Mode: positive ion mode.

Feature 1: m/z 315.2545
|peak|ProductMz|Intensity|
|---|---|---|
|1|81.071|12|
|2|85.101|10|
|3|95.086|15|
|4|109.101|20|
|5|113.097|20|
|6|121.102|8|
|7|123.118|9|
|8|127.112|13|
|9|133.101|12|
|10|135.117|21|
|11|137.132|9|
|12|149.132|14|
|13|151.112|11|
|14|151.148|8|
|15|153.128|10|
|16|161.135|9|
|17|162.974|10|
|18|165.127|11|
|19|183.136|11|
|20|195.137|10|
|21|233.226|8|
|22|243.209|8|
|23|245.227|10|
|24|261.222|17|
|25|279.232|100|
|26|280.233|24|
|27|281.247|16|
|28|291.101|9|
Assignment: C18H35O4+; most likely C18H34O4 as [M+H]+. No structure assigned. (p = 0.89). Retention time: 598 s.
Peak formulas, by exact mass: 85.101 C6H13+ | 95.086 C7H11+ | 109.101 C8H13+ | 121.102 C9H13+ | 123.118 C9H15+ | 127.112 C8H15O+ | 133.101 C10H13+ | 135.117 C10H15+ | 137.132 C10H17+ | 149.132 C11H17+ | 151.112 C10H15O+ | 151.148 C11H19+ | 153.128 C10H17O+ | 165.127 C11H17O+ | 233.226 C17H29+ loss of CH6O4 | 261.222 C18H29O+ loss of 3 H2O | 279.232 C18H31O2+ loss of 2 H2O

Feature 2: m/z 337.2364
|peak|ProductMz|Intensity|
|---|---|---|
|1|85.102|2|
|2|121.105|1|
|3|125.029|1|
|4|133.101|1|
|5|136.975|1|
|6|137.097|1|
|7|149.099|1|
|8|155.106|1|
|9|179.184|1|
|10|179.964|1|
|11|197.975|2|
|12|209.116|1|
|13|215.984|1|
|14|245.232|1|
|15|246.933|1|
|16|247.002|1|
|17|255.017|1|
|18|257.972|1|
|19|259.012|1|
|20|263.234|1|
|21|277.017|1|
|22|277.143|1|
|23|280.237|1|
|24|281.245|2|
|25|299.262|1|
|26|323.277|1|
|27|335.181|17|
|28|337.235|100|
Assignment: Ion formula C18H34NaO4+; adduct and structure open. Another ion of the same compound would help confirm this. Retention time: 598 s.

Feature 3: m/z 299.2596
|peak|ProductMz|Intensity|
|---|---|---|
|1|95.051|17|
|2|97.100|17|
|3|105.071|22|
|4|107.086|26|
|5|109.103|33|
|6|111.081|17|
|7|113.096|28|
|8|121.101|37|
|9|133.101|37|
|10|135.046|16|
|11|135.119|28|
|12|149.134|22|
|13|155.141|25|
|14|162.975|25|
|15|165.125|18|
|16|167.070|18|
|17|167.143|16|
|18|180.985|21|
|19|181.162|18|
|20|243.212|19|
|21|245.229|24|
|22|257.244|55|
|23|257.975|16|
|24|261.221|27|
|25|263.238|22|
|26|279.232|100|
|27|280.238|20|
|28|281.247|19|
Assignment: C18H35O3+; most likely C18H34O3 as [M+H]+. No structure assigned. Retention time: 598 s.

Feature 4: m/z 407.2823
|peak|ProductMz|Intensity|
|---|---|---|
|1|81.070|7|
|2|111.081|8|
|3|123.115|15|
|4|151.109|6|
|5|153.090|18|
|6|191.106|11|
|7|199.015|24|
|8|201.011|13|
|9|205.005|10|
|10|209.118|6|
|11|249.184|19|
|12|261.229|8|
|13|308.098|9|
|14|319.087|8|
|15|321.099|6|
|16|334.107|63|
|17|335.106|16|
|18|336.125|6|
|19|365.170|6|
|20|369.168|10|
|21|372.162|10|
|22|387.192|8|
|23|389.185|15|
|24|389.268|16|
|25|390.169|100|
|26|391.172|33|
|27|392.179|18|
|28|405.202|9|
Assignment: Ion formula probably C24H39O5+. A better scan would help confirm this. Much of the strong signal is not assigned to this ion. Retention time: 599 s.

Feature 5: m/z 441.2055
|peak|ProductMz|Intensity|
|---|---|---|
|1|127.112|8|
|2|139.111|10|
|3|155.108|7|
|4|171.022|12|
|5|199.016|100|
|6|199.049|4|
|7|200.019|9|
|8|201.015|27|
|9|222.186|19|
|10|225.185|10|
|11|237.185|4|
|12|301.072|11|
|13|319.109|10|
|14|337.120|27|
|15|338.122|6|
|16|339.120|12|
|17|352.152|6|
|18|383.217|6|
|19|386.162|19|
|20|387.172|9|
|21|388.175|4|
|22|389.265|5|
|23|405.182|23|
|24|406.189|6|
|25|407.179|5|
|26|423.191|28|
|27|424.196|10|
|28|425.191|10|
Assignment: C23H34ClO6+; most likely C23H33ClO6 as [M+H]+. No structure assigned. (p = 0.86). Retention time: 600 s.
Peak formulas, by exact mass: 127.112 C8H15O+ | 139.111 C9H15O+ | 155.108 C9H15O2+ | 171.022 C8H8ClO2+ | 199.016 C9H8ClO3+ | 201.015 C5H10ClO6+ | 225.185 C14H25O2+ | 237.185 C15H25O2+ | 337.120 C18H22ClO4+ | 387.172 C23H28ClO3+ loss of 3 H2O | 405.182 C23H30ClO4+ loss of 2 H2O

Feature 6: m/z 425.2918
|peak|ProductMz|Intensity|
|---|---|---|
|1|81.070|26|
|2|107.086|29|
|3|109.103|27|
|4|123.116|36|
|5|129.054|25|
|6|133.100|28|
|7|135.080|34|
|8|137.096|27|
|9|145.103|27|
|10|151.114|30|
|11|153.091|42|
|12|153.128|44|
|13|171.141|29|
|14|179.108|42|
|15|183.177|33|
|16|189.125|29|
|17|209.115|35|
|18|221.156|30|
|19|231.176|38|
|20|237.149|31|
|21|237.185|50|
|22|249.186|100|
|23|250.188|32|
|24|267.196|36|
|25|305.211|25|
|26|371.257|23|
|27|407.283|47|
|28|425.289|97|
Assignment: Ion formula probably C24H41O6+. A better scan would help confirm this. (p = 0.78). Retention time: 602 s.
Peak formulas, by exact mass: 81.070 C6H9+ | 107.086 C8H11+ | 129.054 C6H9O3+ | 135.080 C9H11O+ | 137.096 C9H13O+ | 153.091 C9H13O2+ | 153.128 C10H17O+ | 179.108 C11H15O2+ | 231.176 C16H23O+ | 237.149 C14H21O3+ | 237.185 C15H25O2+ | 249.186 C16H25O2+ | 267.196 C16H27O3+ | 305.211 C19H29O3+ | 371.257 C24H35O3+ loss of 3 H2O | 407.283 C24H39O5+ loss of H2O | 425.289 precursor

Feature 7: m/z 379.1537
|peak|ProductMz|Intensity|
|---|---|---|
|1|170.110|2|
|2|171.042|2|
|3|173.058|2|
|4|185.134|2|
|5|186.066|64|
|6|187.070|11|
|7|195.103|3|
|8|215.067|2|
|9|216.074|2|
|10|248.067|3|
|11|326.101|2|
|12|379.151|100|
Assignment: [M+Na]+ of C21H24O5; best candidate, uncertain: C=CCc1ccc(OC(C)C(=O)c2ccc(OC)c(OC)c2)c(OC)c1. Class: Organooxygen compounds. (p = 0.62). Retention time: 603 s.
Peak formulas, by exact mass: 186.066 C10H11NaO2+• | 195.103 C11H15O3+ | 379.151 precursor
Chance of each structure for C21H24O5 [M+Na]+: C=CCc1ccc(OC(C)C(=O)c2ccc(OC)c(OC)c2)c(OC)c1, p=62% | none of these, p=38%

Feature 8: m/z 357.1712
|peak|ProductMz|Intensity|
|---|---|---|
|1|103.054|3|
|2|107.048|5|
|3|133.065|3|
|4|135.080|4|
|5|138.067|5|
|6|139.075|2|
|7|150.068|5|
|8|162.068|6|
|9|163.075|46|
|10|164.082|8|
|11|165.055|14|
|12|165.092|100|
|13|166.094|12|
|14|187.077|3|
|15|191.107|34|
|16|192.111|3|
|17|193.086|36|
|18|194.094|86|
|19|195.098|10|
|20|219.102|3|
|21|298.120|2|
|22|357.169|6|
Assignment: [M+H]+ of C21H24O5; best candidate, uncertain: C=CCc1ccc(OC(C)C(=O)c2ccc(OC)c(OC)c2)c(OC)c1. Class: Organooxygen compounds. (p = 0.56). Retention time: 604 s.
Peak formulas, by exact mass: 163.075 C10H11O2+ | 165.055 C9H9O3+ | 165.092 C10H13O2+ | 191.107 C12H15O2+ | 193.086 C11H13O3+ | 194.094 C11H14O3+• | 357.169 precursor
Chance of each structure for C21H24O5 [M+H]+: C=CCc1ccc(OC(C)C(=O)c2ccc(OC)c(OC)c2)c(OC)c1, p=56% | none of these, p=44%

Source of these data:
MS platform: Maxis II HD Bruker q-TOF
Sample: method: filtering window 8 Da; material: NIH natural products library plate 15
Project: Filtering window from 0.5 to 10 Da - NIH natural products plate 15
Keywords: Spectral libraries, Filtering windows, NIH
